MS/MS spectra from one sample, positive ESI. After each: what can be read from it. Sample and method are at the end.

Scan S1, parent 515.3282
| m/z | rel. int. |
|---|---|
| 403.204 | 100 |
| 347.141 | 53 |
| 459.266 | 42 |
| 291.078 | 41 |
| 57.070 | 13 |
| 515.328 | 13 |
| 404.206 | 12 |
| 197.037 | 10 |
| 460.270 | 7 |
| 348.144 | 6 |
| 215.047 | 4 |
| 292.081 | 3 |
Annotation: C31H48O4P+; most likely C31H47O4P as [M+H]+. No structure assigned. Retention time: 6.0 min.
Annotated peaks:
57.070 C4H9+
197.037 C9H10O3P+
215.047 C9H12O4P+
291.078 C15H16O4P+
347.141 C19H24O4P+
403.204 C23H32O4P+
459.266 C27H40O4P+ loss of C4H8
515.328 precursor
Candidates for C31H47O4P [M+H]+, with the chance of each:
CC(=O)CP(=O)(Oc1ccc(C(C)(C)C)cc1C(C)(C)C)Oc1ccc(C(C)(C)C)cc1C(C)(C)C (in silico) (6%)
CC(C)(C)c1cc2c(c(C(C)(C)C)c1)OP(=O)(O)Oc1c(cc(C(C)(C)C)cc1C(C)(C)C)CCC2 (6%)
something else (88%)

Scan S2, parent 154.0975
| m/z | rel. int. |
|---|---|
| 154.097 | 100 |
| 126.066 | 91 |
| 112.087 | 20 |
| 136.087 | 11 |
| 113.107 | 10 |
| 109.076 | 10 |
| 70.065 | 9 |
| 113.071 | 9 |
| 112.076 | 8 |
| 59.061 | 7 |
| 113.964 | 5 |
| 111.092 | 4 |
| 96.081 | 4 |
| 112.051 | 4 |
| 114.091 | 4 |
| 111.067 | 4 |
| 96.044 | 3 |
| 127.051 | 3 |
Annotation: C7H12N3O+; most likely C7H11N3O as [M+H]+. No structure assigned. Retention time: 6.0 min.
Annotated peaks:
59.061 C2H7N2+ loss of C5H5NO
70.065 C4H8N+ loss of C3H4N2O
96.081 C6H10N+ loss of CH2N2O
109.076 C6H9N2+ loss of CH3NO
111.092 C6H11N2+ loss of HNCO
112.051 C4H6N3O+ loss of C3H6
112.076 C6H10NO+ loss of CH2N2
112.087 C5H10N3+ loss of C2H2O
113.071 C5H9N2O+ loss of C2H3N
114.091 C6H12NO+ loss of CN2
126.066 C5H8N3O+ loss of C2H4
136.087 C7H10N3+ loss of H2O
154.097 precursor
Candidates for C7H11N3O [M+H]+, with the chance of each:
N-Acetylhistamine, CC(=O)NCCc1c[nH]cn1 (23%)
something else (77%)

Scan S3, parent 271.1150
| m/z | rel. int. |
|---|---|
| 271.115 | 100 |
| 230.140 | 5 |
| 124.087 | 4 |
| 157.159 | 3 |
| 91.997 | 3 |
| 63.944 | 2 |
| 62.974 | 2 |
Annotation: Reads as inorganic or metal-containing ion. This scan alone may not settle the call. Retention time: 6.0 min.

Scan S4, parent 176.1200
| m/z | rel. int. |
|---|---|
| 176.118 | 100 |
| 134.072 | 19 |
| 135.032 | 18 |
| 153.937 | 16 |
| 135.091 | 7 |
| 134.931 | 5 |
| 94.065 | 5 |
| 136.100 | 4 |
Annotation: Tentative composition C10H14N3+. Retention time: 6.0 min.

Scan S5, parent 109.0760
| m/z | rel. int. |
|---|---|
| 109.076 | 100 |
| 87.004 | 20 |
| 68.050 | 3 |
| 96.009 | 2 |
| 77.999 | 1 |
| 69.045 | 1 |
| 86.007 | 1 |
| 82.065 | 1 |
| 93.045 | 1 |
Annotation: C6H9N2+; most likely C6H8N2 as [M+H]+. No structure assigned. Retention time: 6.0 min.

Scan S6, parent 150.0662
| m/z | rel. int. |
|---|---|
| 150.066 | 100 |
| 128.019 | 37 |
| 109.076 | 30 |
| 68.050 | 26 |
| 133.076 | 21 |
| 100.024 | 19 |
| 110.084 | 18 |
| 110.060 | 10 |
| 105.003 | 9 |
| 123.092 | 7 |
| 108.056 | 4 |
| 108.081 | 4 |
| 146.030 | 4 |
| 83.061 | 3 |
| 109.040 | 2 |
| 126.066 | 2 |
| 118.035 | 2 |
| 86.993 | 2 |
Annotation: Tentative composition C7H8N3O+. This scan alone may not settle the call. Retention time: 6.0 min.

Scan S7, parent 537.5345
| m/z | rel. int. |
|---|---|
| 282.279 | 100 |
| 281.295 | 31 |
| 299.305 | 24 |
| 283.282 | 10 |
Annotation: [M+H]+ of C34H68N2O2; a weak lead is N-[2-(hexadecanoylamino)ethyl]hexadecanamide, CCCCCCCCCCCCCCCC(=O)NCCNC(=O)CCCCCCCCCCCCCCC or something close to it. Class: Fatty Acyls. Retention time: 6.0 min.
Annotated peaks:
281.295 C18H37N2+
282.279 C18H36NO+
299.305 C18H39N2O+
Candidates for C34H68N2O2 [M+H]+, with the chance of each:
N-[2-(hexadecanoylamino)ethyl]hexadecanamide, CCCCCCCCCCCCCCCC(=O)NCCNC(=O)CCCCCCCCCCCCCCC (68%)
something else (32%)

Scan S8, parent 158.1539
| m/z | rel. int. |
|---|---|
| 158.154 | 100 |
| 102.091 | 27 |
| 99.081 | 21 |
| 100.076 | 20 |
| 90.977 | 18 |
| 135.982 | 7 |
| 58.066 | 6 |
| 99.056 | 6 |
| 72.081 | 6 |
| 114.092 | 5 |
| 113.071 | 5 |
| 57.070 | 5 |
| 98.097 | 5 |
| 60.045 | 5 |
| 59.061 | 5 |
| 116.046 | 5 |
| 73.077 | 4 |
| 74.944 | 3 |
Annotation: C9H20NO+; most likely C9H19NO as [M+H]+. No structure assigned. Retention time: 6.0 min.
Annotated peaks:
57.070 C4H9+
58.066 C3H8N+
60.045 C2H6NO+ loss of C7H14
72.081 C4H10N+ loss of C5H10O
98.097 C6H12N+ loss of C3H8O
99.081 C6H11O+ loss of C3H9N
100.076 C5H10NO+ loss of C4H10
102.091 C5H12NO+ loss of C4H8
114.092 C6H12NO+ loss of C3H8
158.154 precursor

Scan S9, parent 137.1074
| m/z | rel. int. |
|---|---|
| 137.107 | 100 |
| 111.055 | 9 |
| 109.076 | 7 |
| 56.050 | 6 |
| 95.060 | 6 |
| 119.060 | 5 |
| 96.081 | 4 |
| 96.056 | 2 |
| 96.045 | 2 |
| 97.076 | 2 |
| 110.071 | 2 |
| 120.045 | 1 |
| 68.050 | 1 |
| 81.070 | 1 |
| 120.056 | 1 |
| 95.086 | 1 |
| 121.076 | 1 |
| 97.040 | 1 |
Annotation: The ion is C8H13N2+. Retention time: 6.0 min.
Annotated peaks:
56.050 C3H6N+ loss of C5H7N
68.050 C4H6N+ loss of C4H7N
81.070 C6H9+ loss of C2H4N2
95.060 C5H7N2+ loss of C3H6
95.086 C7H11+ loss of CH2N2
96.081 C6H10N+ loss of C2H3N
97.076 C5H9N2+ loss of C3H4
109.076 C6H9N2+ loss of C2H4
121.076 C7H9N2+ loss of CH4
137.107 precursor

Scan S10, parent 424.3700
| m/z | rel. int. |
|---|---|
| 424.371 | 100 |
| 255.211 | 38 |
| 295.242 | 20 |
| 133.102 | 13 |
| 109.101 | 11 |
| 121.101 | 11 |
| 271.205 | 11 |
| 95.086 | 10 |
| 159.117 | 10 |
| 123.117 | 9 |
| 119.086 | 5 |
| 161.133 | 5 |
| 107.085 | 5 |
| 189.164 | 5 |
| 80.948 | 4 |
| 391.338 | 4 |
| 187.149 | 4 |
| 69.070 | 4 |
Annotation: Small ions: 161.133 C12H17+, 159.117 C12H15+, 133.102 C10H13+, 123.117 C9H15+, 121.101 C9H13+, 119.086 C9H11+, 109.101 C8H13+, 107.085 C8H11+, 95.086 C7H11+, 69.070 C5H9+. Retention time: 6.1 min.

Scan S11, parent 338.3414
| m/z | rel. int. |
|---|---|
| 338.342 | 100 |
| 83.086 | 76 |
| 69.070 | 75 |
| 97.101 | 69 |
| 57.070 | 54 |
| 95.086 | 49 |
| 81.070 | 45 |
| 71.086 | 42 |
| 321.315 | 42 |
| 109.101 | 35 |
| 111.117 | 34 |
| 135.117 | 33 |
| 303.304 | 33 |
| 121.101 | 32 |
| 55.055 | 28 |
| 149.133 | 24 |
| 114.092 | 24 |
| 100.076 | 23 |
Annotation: C22H44NO+; most likely C22H43NO as [M+H]+. No structure assigned. Class: Fatty Acyls. Retention time: 6.1 min.
Annotated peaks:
55.055 C4H7+
57.070 C4H9+
69.070 C5H9+
71.086 C5H11+
81.070 C6H9+
83.086 C6H11+
95.086 C7H11+
97.101 C7H13+
100.076 C5H10NO+
109.101 C8H13+
111.117 C8H15+
114.092 C6H12NO+
121.101 C9H13+
135.117 C10H15+
149.133 C11H17+
303.304 C22H39+ loss of H2O + NH3
321.315 C22H41O+ loss of NH3
338.342 precursor

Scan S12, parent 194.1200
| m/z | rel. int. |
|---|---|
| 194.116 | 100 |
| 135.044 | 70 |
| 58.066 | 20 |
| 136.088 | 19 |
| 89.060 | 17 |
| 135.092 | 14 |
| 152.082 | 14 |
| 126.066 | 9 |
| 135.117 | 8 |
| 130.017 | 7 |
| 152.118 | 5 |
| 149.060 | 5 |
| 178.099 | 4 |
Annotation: C11H16NO2+; most likely C11H15NO2 as [M+H]+. No structure assigned. Retention time: 6.1 min.
Annotated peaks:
58.066 C3H8N+
135.044 C8H7O2+ loss of C3H9N
135.117 C10H15+ loss of CHNO2
136.088 C9H12O+•
149.060 C9H9O2+ loss of C2H7N
194.116 precursor

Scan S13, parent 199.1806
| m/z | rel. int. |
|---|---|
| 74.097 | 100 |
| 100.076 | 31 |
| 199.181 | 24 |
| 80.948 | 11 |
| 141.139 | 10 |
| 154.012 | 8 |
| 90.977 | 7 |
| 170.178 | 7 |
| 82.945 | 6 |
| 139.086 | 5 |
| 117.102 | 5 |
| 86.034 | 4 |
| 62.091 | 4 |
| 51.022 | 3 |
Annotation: C11H23N2O+; most likely C11H22N2O as [M+H]+. No structure assigned. Retention time: 6.2 min.
Annotated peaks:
74.097 C4H12N+
100.076 C5H10NO+ loss of C6H13N
117.102 C5H13N2O+ loss of C6H10
141.139 C8H17N2+ loss of C3H6O
199.181 precursor
Candidates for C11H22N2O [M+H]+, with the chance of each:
3-cyclohexyl-1,1-diethylurea, CCN(CC)C(=O)NC1CCCCC1 (36%)
something else (64%)

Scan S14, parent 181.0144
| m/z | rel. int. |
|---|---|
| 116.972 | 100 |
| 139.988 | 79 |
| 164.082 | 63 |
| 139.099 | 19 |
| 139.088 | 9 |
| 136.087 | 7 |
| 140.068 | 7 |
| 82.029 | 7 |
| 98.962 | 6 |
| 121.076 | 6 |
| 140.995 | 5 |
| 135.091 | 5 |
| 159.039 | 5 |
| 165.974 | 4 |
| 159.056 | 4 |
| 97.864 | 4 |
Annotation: Reads as inorganic or metal-containing ion. This scan alone may not settle the call. Retention time: 6.2 min.

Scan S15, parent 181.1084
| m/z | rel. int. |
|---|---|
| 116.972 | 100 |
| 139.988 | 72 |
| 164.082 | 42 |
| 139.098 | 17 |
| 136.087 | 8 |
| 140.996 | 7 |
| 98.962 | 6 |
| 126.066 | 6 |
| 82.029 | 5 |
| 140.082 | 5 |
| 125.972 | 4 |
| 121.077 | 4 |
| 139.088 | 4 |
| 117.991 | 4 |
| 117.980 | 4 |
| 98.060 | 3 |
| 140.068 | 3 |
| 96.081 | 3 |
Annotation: The ion is C8H13N4O+. This scan alone may not settle the call. Much of the strong signal is not assigned to this ion. Retention time: 6.2 min.

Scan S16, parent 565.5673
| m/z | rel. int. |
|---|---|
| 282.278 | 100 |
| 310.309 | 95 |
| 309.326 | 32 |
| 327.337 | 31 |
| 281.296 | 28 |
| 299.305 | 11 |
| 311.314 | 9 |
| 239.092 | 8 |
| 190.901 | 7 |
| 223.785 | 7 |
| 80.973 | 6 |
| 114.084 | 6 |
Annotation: Likely N-[2-(hexadecanoylamino)ethyl]octadecanamide, CCCCCCCCCCCCCCCCCC(=O)NCCNC(=O)CCCCCCCCCCCCCCC or a close isomer (C36H72N2O2, [M+H]+). Class: Fatty Acyls. Retention time: 6.3 min.
Annotated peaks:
281.296 C18H37N2+
282.278 C18H36NO+
299.305 C18H39N2O+
309.326 C20H41N2+
310.309 C20H40NO+
327.337 C20H43N2O+
Candidates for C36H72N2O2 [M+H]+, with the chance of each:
N-[2-(hexadecanoylamino)ethyl]octadecanamide, CCCCCCCCCCCCCCCCCC(=O)NCCNC(=O)CCCCCCCCCCCCCCC (73%)
something else (27%)

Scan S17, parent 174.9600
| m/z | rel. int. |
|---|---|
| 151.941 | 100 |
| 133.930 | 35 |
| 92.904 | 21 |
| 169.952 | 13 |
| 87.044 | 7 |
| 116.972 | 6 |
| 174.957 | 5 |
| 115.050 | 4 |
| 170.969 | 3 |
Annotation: Reads as inorganic or metal-containing ion. Retention time: 6.3 min.

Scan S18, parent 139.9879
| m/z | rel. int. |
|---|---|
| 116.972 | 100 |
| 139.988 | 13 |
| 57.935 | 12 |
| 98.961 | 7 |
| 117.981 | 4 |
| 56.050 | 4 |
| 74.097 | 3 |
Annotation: Reads as inorganic or metal-containing ion. This scan alone may not settle the call. Retention time: 6.3 min.

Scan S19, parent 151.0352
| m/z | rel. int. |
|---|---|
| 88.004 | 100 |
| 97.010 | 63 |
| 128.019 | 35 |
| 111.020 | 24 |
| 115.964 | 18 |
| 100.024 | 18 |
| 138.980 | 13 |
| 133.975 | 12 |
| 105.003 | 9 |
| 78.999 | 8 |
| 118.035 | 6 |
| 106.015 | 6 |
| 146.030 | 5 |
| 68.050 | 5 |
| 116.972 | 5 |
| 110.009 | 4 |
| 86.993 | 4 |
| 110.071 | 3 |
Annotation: Reads as magnesium adduct ion (MgC5H7N2O2+). This scan alone may not settle the call. Retention time: 6.4 min.

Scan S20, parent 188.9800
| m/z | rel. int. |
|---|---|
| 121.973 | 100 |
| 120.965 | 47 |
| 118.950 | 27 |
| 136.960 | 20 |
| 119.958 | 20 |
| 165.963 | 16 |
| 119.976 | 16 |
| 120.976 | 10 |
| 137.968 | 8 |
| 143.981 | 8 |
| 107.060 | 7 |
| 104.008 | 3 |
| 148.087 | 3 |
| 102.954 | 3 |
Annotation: Reads as inorganic or metal-containing ion. Retention time: 6.4 min.

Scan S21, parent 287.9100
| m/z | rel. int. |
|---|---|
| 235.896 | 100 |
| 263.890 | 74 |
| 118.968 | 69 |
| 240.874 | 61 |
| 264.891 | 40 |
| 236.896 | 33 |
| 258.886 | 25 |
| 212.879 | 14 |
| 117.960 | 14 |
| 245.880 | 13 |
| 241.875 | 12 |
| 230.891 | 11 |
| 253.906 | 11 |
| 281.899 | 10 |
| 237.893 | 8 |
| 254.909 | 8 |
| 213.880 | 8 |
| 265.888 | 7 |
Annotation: Reads as inorganic or metal-containing ion. Retention time: 6.4 min.

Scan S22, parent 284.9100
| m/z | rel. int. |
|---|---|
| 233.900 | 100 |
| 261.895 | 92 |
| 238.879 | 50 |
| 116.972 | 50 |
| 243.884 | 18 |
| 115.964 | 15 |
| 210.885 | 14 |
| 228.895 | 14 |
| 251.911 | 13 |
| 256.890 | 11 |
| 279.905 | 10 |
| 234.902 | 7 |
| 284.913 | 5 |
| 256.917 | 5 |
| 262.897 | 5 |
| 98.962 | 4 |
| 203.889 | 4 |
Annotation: Reads as inorganic or metal-containing ion. Retention time: 6.4 min.

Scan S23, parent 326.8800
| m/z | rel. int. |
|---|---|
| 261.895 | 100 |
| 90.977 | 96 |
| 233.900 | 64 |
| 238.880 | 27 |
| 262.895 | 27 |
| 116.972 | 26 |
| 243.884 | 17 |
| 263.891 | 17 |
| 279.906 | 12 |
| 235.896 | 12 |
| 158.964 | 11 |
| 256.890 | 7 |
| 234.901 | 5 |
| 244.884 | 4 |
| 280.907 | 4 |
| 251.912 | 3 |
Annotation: Reads as inorganic or metal-containing ion. Retention time: 6.4 min.

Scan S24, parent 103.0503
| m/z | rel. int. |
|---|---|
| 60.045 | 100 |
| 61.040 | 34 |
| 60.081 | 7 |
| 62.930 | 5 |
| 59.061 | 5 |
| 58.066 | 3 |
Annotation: [M+H]+ of C3H6N2O2, probably Acetylurea, CC(=O)NC(N)=O. Retention time: 6.5 min.
Annotated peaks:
59.061 C2H7N2+ loss of CO2
60.045 C2H6NO+ loss of HNCO
Candidates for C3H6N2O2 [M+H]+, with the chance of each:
Acetylurea, CC(=O)NC(N)=O (80%)
something else (20%)

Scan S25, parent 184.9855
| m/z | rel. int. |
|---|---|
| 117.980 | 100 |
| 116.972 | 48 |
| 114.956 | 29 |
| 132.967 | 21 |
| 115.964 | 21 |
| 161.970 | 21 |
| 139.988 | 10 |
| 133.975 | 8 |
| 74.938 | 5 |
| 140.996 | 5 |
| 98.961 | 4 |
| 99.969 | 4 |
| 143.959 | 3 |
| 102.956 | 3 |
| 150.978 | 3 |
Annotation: Reads as inorganic or metal-containing ion. Retention time: 6.5 min.

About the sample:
Source given for the study: environmental samples
Mass spectrometer: Q Exactive
Preparation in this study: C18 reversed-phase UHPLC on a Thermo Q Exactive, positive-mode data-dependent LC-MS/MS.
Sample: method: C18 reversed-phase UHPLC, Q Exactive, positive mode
Study: EMP 500 Metabolomics
Keywords: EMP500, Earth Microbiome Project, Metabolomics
